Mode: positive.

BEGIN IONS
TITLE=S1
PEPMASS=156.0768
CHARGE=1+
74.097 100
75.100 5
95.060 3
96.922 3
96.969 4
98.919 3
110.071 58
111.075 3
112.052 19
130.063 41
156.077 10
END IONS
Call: The ion is C6H10N3O2+. RT = 0.2 min

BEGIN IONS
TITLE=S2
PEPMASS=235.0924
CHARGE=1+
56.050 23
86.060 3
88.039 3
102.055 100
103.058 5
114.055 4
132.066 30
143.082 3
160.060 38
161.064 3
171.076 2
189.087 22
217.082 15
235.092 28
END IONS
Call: [M+H]+ of C8H14N2O6, probably Ethylenediaminetriacetic acid, O=C(O)CNCCN(CC(=O)O)CC(=O)O. Likely class: Carboxylic acids and derivatives. RT = 0.5 min.
Candidates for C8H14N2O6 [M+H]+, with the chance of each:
  71% Ethylenediaminetriacetic acid, O=C(O)CNCCN(CC(=O)O)CC(=O)O
  29% none of these
Assigned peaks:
  56.050: C3H6N+
  102.055: C4H8NO2+ (*CCNCC(=O)O)
  132.066: C5H10NO3+
  160.060: C6H10NO4+ (*CCN(CC(=O)O)CC(=O)O)
  189.087: C7H13N2O4+ (loss of CH2O2)
  217.082: C8H13N2O5+ (loss of H2O)
  235.092: C8H15N2O6+ (precursor)

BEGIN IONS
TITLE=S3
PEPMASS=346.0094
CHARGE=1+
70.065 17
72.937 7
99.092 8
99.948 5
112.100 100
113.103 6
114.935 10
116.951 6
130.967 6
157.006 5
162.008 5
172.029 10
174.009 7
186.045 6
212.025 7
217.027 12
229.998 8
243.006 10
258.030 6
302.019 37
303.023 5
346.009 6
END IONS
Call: Mass differences fit CO2 to 302.019. Low-mass fragments fit 99.092 C5H11N2+, 70.065 C4H8N+. RT = 0.5 min

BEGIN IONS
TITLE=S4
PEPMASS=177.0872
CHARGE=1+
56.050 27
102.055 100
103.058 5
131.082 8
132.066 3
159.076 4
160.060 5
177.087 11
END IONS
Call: [M+H]+ of C6H12N2O4, probably Ethylenediaminediacetic acid, O=C(O)CNCCNCC(=O)O. Likely class: Carboxylic acids and derivatives. RT = 0.6 min.
Candidates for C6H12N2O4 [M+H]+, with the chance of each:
  72% Ethylenediaminediacetic acid, O=C(O)CNCCNCC(=O)O
  11% 2-[2-aminoethyl(carboxymethyl)amino]acetic acid, NCCN(CC(=O)O)CC(=O)O
  17% none of these
Assigned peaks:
  56.050: C3H6N+
  102.055: C4H8NO2+ (*CCNCC(=O)O)
  131.082: C5H11N2O2+ (loss of CH2O2)
  159.076: C6H11N2O3+ (loss of H2O)
  160.060: C6H10NO4+ (loss of NH3)
  177.087: C6H13N2O4+ (precursor)

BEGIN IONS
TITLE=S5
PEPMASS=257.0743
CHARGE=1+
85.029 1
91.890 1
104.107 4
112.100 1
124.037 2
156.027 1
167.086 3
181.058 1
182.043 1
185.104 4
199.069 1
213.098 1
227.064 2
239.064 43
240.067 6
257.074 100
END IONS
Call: Tentatively Ethylenediaminetriacetic acid, O=C(O)CNCCN(CC(=O)O)CC(=O)O (C8H14N2O6, [M+Na]+). Likely class: Carboxylic acids and derivatives. RT = 0.6 min.
Candidates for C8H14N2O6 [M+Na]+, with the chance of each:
  61% Ethylenediaminetriacetic acid, O=C(O)CNCCN(CC(=O)O)CC(=O)O
  39% none of these
Assigned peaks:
  104.107: C5H14NO+
  227.064: C7H12N2NaO5+ (loss of CH2O)
  239.064: C8H12N2NaO5+ (loss of H2O)
  257.074: C8H14N2NaO6+ (precursor)

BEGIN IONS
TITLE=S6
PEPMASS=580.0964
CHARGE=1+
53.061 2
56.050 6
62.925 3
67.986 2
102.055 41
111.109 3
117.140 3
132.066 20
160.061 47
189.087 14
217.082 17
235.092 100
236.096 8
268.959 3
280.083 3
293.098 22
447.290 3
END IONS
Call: Low-mass fragments fit 160.061 C6H10NO4+, 132.066 C5H10NO3+, 102.055 C4H8NO2+, 56.050 C3H6N+. RT = 0.6 min

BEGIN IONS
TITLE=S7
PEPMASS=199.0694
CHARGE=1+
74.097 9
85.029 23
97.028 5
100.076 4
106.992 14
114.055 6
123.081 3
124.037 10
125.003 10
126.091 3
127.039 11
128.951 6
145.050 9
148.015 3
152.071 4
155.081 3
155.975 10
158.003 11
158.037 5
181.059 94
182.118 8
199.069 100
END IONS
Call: Ion formula probably C6H12N2NaO4+. Another ion of the same compound would help confirm this. RT = 0.6 min.
Assigned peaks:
  74.097: C4H12N+
  85.029: C4H5O2+
  97.028: C5H5O2+
  114.055: C5H8NO2+ (loss of CH4NNaO2)
  124.037: C4H7NNaO2+ (loss of C2H5NO2)
  127.039: C6H7O3+ (loss of H5N2NaO)
  145.050: C6H9O4+ (loss of H3N2Na)
  181.059: C6H10N2NaO3+ (loss of H2O)
  199.069: C6H12N2NaO4+ (precursor)

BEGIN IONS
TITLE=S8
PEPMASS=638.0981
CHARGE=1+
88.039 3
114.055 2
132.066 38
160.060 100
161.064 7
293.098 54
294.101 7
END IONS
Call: Low-mass fragments fit 160.060 C6H10NO4+, 132.066 C5H10NO3+. RT = 0.6 min

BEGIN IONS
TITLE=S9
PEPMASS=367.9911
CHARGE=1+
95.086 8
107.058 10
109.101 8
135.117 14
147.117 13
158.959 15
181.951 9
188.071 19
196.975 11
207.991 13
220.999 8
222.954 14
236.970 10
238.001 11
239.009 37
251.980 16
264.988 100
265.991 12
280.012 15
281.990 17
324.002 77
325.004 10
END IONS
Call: Ion formula probably C14H12NO5P2S+. This scan alone may not settle the call. RT = 0.6 min.
Assigned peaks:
  188.071: C11H10NO2+
  324.002: C13H12NO3P2S+ (loss of CO2)

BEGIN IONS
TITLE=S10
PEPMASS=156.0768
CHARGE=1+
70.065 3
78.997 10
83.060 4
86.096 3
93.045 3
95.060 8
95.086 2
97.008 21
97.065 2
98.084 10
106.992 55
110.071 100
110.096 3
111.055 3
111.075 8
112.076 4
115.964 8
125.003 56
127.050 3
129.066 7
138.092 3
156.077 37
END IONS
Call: Tentatively histidine, NC(Cc1c[nH]cn1)C(=O)O (C6H9N3O2, [M+H]+). RT = 0.6 min

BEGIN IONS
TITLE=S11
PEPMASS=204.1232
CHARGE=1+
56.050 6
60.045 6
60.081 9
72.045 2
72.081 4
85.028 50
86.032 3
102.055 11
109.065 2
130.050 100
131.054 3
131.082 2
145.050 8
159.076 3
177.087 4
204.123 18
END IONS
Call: The ion is C9H18NO4+. This scan alone may not settle the call. RT = 0.6 min.
Candidates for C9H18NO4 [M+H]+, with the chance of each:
  21% Acetylcarnitine, CC(=O)OC(CC(=O)O)C[N+](C)(C)C
  79% none of these
Assigned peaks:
  56.050: C3H6N+
  60.045: C2H6NO+
  60.081: C3H10N+
  72.081: C4H10N+
  85.028: C4H5O2+
  102.055: C4H8NO2+
  130.050: C5H8NO3+ (loss of C4H10O)
  145.050: C6H9O4+ (loss of C3H9N)
  204.123: C9H18NO4+ (precursor)

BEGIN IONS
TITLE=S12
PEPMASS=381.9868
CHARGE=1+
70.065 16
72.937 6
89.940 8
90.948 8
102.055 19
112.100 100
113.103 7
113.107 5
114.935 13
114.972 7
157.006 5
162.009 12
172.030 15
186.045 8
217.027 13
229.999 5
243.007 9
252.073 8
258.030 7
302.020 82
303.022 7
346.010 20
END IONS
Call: Reads as iron adduct ion (FeC13H12NO9+). RT = 0.7 min

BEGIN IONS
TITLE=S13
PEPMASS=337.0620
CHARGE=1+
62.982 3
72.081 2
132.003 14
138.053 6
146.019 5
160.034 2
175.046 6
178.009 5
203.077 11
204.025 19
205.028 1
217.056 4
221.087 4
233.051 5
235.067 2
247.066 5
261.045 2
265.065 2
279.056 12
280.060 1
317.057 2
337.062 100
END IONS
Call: Mass differences fit HF to 317.057. Low-mass fragments fit 72.081 C4H10N+. RT = 0.7 min

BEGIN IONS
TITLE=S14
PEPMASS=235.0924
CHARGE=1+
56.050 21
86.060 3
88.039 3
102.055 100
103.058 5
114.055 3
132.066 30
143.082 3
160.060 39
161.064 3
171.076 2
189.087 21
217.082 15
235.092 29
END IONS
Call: [M+H]+ of C8H14N2O6, probably Ethylenediaminetriacetic acid, O=C(O)CNCCN(CC(=O)O)CC(=O)O. Likely class: Carboxylic acids and derivatives. RT = 0.7 min.
Candidates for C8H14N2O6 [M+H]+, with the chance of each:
  71% Ethylenediaminetriacetic acid, O=C(O)CNCCN(CC(=O)O)CC(=O)O
  29% none of these
Assigned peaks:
  56.050: C3H6N+
  102.055: C4H8NO2+ (*CCNCC(=O)O)
  132.066: C5H10NO3+
  160.060: C6H10NO4+ (*CCN(CC(=O)O)CC(=O)O)
  189.087: C7H13N2O4+ (loss of CH2O2)
  217.082: C8H13N2O5+ (loss of H2O)
  235.092: C8H15N2O6+ (precursor)

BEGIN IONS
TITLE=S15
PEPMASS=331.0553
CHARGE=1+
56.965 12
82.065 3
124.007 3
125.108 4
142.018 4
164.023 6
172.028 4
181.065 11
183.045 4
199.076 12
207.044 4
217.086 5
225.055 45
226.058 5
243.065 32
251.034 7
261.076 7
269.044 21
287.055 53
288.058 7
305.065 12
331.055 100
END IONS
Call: Low-mass fragments fit 125.108 C7H13N2+, 82.065 C5H8N+. RT = 0.7 min

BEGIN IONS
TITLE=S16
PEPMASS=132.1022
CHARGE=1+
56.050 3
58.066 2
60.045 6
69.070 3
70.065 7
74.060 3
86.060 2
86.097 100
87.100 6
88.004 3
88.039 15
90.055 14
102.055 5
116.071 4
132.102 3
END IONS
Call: [M+H]+ of C6H13NO2; a weak lead is Leucine, CC(C)CC(N)C(=O)O or something close to it. Likely class: Carboxylic acids and derivatives. RT = 0.7 min.
Candidates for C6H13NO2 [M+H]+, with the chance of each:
  55% Leucine, CC(C)CC(N)C(=O)O
  6% Isoleucine, CCC(C)C(N)C(=O)O
  39% none of these
Assigned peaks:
  60.045: C2H6NO+ (loss of C4H8O)
  70.065: C4H8N+ (loss of C2H6O2)
  86.097: C5H12N+ (loss of CH2O2)
  88.039: C3H6NO2+ (loss of C3H8)
  90.055: C3H8NO2+ (loss of C3H6)
  102.055: C4H8NO2+ (loss of C2H6)
  132.102: C6H14NO2+ (precursor)

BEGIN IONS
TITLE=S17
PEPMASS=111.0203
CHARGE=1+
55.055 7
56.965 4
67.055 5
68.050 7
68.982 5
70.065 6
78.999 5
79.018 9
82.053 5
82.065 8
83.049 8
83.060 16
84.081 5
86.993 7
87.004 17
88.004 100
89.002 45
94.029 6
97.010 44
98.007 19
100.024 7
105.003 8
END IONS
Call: No annotation. RT = 0.7 min

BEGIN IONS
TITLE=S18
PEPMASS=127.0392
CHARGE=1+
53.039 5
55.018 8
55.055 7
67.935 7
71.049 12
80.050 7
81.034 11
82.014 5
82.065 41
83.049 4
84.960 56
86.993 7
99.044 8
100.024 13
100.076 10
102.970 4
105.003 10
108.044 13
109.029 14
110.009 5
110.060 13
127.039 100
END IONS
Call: The ion is C6H7O3+. This scan alone may not settle the call. RT = 0.8 min

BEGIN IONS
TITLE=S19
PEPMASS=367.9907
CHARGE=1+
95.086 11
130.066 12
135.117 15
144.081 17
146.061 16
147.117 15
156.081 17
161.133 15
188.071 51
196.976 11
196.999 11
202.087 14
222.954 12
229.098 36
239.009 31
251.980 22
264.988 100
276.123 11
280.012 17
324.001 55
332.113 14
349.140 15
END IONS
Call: Ion formula probably C14H12NO5P2S+. RT = 0.8 min.
Assigned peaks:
  130.066: C9H8N+
  144.081: C10H10N+
  146.061: C9H8NO+
  156.081: C11H10N+
  188.071: C11H10NO2+
  196.976: C4H7O5P2+
  202.087: C12H12NO2+
  324.001: C13H12NO3P2S+ (loss of CO2)

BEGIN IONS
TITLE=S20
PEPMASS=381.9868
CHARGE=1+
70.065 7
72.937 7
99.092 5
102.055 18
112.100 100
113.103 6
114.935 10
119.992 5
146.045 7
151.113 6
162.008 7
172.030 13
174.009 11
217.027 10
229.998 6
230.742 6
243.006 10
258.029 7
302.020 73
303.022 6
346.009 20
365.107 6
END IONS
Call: Reads as iron adduct ion (FeC13H12NO9+). RT = 0.8 min

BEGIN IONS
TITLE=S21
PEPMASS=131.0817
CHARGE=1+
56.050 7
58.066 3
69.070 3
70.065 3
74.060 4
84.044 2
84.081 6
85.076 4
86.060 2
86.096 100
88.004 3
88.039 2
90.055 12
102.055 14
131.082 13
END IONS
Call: Ion C5H11N2O2+, likely [M+H]+ of C5H10N2O2; structure open. Much of the strong signal is not assigned to this ion. RT = 0.8 min

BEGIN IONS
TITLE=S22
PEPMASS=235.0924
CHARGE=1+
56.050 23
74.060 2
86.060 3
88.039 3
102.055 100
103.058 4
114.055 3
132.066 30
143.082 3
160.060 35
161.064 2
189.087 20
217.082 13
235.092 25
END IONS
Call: [M+H]+ of C8H14N2O6, probably Ethylenediaminetriacetic acid, O=C(O)CNCCN(CC(=O)O)CC(=O)O. Likely class: Carboxylic acids and derivatives. RT = 0.9 min.
Candidates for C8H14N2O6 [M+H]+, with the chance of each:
  71% Ethylenediaminetriacetic acid, O=C(O)CNCCN(CC(=O)O)CC(=O)O
  29% none of these
Assigned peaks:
  56.050: C3H6N+
  102.055: C4H8NO2+ (*CCNCC(=O)O)
  132.066: C5H10NO3+
  160.060: C6H10NO4+ (*CCN(CC(=O)O)CC(=O)O)
  189.087: C7H13N2O4+ (loss of CH2O2)
  217.082: C8H13N2O5+ (loss of H2O)
  235.092: C8H15N2O6+ (precursor)

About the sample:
Sample origin: Homo sapiens
MS platform: Q Exactive
Study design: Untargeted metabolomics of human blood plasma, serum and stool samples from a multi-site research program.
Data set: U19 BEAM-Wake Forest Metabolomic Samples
